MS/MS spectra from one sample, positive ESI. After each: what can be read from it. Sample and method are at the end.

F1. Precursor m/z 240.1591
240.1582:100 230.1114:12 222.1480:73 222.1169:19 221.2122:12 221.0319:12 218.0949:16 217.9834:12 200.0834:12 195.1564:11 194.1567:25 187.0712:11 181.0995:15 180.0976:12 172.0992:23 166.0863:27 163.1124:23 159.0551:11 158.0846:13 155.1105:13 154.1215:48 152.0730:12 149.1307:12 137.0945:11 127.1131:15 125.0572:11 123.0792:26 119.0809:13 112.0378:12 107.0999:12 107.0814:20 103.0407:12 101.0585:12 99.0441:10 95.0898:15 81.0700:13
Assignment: Composition C13H22NO3+; not identified further. RT 3.7 min.

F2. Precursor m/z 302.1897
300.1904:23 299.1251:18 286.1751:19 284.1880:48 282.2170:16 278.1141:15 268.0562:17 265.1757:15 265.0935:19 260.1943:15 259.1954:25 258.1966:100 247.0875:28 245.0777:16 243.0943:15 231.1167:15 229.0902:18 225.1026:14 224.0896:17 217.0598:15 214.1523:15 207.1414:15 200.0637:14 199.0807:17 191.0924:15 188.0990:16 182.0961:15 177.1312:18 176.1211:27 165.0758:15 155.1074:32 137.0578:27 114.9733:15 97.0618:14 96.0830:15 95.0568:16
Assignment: Low-mass fragments fit 155.1074 C9H15O2+. RT 3.8 min.

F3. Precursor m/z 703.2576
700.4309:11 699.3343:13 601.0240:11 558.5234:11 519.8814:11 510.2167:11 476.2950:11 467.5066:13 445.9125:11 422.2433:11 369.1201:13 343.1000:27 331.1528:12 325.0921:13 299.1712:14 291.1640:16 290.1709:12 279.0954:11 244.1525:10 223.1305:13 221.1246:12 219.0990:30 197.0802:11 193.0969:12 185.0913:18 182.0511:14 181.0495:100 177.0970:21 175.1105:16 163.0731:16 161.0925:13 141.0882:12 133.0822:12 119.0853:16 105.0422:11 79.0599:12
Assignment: Tentative composition C33H44NaO15+. Estimated probability 0.54. RT 3.8 min.
Annotated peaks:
369.1201: C17H21O9+
343.1000: C13H20NaO9+
325.0921: C15H17O8+
299.1712: C12H27O8+
223.1305: C11H20NaO3+
219.0990: C11H16NaO3+
197.0802: C10H13O4+
181.0495: C9H9O4+
175.1105: C10H16NaO+
163.0731: C8H12NaO2+
141.0882: C6H14NaO2+
119.0853: C9H11+

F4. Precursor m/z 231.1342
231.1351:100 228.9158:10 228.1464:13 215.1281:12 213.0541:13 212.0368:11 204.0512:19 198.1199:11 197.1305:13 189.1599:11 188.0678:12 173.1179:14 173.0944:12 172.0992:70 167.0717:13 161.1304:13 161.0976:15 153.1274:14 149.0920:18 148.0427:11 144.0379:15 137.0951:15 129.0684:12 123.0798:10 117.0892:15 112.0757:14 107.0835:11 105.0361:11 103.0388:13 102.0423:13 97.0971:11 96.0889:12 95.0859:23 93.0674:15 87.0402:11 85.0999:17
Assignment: Composition C13H20NaO2+; not identified further. Another ion of the same compound would help confirm this. Some main peaks are unassigned, so the spectrum may be mixed. RT 3.8 min.

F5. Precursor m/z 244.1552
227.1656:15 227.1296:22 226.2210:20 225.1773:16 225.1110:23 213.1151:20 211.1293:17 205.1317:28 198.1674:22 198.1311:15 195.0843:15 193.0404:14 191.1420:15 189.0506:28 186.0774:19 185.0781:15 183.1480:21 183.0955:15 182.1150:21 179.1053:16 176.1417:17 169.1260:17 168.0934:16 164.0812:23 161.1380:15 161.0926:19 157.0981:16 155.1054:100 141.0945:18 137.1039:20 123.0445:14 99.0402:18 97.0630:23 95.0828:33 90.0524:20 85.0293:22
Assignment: Tentative composition C12H22NO4+. Some main peaks are unassigned, so the spectrum may be mixed. RT 3.8 min.

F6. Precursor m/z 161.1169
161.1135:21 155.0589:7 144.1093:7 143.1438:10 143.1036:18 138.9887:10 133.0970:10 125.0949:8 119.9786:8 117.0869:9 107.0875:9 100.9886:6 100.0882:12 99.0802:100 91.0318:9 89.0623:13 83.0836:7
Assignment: Tentative composition C8H17O3+. A better scan would help confirm this. Estimated probability 0.73. RT 3.8 min.
Annotated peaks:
99.0802: C6H11O+ (loss of C2H6O2)
Structure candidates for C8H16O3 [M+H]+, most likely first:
5-(1,3-dioxolan-2-yl)pentan-2-ol, CC(O)CCCC1OCCO1 7%
2-hydroxyethyl hexanoate, CCCCCC(=O)OCCO 4%
other 89%

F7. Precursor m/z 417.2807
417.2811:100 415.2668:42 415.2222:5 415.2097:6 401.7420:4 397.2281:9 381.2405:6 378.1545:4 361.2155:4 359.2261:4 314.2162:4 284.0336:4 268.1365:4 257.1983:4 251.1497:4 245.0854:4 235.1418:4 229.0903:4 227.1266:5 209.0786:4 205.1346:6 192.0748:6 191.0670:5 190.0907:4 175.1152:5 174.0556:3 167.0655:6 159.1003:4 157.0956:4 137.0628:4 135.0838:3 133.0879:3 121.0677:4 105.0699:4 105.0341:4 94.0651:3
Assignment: Low-mass fragments fit 105.0699 C8H9+, 94.0651 C6H8N+. RT 4.5 min.

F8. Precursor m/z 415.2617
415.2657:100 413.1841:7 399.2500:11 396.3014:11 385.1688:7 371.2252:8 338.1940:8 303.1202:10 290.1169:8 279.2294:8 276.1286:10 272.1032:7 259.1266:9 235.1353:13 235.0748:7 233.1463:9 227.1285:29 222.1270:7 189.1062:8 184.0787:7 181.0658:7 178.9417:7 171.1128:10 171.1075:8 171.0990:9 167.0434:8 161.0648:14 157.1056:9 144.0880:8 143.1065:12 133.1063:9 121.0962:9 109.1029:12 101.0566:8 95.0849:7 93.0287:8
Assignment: Low-mass fragments fit 121.0962 C4H13N2O2+, 95.0849 C7H11+. RT 4.6 min.

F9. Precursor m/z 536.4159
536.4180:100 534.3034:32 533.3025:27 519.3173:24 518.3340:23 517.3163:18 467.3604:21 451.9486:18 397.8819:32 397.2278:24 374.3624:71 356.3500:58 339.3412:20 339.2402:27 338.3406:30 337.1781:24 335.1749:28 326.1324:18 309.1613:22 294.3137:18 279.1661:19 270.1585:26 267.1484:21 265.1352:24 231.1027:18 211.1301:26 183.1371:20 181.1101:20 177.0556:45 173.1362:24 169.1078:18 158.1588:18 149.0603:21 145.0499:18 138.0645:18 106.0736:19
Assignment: Tentative composition C28H58NO8+. RT 4.6 min.

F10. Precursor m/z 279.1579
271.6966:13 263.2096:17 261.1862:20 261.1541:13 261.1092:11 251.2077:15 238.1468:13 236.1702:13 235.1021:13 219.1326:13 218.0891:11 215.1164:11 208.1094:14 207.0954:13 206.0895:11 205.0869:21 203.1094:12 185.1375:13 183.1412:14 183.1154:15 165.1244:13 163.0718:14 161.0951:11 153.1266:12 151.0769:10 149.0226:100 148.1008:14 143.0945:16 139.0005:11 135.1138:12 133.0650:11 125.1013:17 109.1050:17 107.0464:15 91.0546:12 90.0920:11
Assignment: Tentative composition C14H24NaO4+. A better scan would help confirm this. Some main peaks are unassigned, so the spectrum may be mixed. RT 4.7 min.

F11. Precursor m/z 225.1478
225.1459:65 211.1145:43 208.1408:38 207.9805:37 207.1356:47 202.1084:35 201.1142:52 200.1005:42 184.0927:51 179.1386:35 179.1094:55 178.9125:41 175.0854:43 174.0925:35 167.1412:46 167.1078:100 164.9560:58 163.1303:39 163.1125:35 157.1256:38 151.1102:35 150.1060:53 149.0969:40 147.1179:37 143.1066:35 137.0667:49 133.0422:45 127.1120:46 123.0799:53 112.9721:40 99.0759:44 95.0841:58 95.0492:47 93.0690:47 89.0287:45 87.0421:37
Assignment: Tentative composition C13H21O3+. Some main peaks are unassigned, so the spectrum may be mixed. RT 4.7 min.

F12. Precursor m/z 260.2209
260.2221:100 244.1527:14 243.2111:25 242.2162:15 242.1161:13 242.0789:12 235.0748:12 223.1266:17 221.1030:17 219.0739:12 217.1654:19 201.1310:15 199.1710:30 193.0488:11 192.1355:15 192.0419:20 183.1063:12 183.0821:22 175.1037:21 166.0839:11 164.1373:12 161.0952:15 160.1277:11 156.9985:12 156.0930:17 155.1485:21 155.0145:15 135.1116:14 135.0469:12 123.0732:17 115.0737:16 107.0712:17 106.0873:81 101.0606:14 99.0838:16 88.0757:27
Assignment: Composition C14H30NO3+; not identified further. A better scan would help confirm this. Some main peaks are unassigned, so the spectrum may be mixed. RT 4.7 min.

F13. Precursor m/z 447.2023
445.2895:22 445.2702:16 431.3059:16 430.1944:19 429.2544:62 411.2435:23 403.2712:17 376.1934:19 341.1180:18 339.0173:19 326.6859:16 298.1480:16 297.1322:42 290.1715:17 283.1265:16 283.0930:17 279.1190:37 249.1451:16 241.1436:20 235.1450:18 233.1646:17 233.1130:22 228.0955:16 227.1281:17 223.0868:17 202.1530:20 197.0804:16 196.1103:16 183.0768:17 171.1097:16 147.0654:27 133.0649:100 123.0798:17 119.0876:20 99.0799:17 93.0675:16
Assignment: Tentative composition C24H31O8+. A better scan would help confirm this. Some main peaks are unassigned, so the spectrum may be mixed. RT 4.8 min.

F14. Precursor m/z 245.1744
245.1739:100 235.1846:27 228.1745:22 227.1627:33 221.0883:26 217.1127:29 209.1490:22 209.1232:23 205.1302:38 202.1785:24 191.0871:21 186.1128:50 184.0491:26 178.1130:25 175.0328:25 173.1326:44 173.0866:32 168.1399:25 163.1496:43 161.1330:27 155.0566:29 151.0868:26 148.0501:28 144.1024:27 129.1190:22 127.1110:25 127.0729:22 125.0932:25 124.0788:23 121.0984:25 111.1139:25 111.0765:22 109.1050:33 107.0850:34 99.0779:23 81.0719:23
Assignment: Tentative composition C13H25O4+. Some main peaks are unassigned, so the spectrum may be mixed. RT 4.9 min.

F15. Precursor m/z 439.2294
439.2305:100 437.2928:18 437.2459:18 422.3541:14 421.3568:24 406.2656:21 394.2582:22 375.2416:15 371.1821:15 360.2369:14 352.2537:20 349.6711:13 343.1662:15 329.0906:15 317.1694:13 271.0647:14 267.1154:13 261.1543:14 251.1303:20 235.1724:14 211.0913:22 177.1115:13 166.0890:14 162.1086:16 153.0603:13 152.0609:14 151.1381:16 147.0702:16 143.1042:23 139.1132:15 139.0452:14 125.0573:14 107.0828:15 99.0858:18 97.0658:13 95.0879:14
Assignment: Tentative composition C21H36NaO8+. Another ion of the same compound would help confirm this. Some main peaks are unassigned, so the spectrum may be mixed. RT 4.9 min.

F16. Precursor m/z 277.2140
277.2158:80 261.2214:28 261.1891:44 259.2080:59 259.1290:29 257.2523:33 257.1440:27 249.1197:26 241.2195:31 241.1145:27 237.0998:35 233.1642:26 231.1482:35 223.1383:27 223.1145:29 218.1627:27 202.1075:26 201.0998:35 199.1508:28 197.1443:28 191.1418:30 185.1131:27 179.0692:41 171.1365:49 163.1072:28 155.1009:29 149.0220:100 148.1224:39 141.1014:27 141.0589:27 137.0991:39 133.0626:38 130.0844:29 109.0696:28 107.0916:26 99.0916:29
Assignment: Low-mass fragments fit 99.0916 C5H11N2+. RT 4.9 min.

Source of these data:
Listed for the study as a whole: Homo sapiens, environmental samples
Mass spectrometer: maXis
Preparation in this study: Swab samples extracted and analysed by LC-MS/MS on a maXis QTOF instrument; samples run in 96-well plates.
Run details: material: house wall surface
Dataset: Amazon skin and environmental samples
Repository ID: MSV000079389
